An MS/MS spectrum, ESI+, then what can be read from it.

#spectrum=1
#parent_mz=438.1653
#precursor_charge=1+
(438.1621, 6) (precursor)
(421.2662, 5)
(420.1607, 4)
(419.2466, 3)
(316.0916, 11) (C15H14N3O5+)
(289.0726, 5) (C15H13O6+)
(274.1215, 3)
(274.0904, 19)
(273.0866, 100) (C14H13N2O4+)
(256.0794, 15)
(255.0760, 97) (C14H11N2O3+)
(246.1238, 5) (C13H16N3O2+)
(227.0813, 6) (C13H11N2O2+)
(209.0701, 11) (C13H9N2O+)
(199.0889, 4)
(187.0880, 4) (C11H11N2O+)
(178.0337, 4)
(140.0683, 7)
(132.0821, 4)
(131.0490, 7) (C9H7O+)
(120.0818, 4)
(114.0673, 4) (C4H8N3O+)
(112.0881, 5)
(106.0662, 4) (C7H8N+)
(95.0615, 3)
(95.0501, 4)
(93.0710, 3)
(86.0969, 5) (C5H12N+)
END
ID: Best ion formula, uncertain: C23H24N3O6+. (p = 0.56). It comes off at 168 s.

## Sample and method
Source given for the study: Homo sapiens
Mass spectrometer: Q Exactive
Study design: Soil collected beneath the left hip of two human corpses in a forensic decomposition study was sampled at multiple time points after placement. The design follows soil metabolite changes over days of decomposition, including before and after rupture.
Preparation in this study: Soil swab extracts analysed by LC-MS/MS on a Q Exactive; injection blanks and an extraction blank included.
Sample: setting: pine forest; material: soil beneath corpse left hip; health: post rupture; treatment: corpse decomposition; time: 10 days since placement
Data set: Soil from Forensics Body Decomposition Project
Keywords: Corpse, Swab, Decomposition
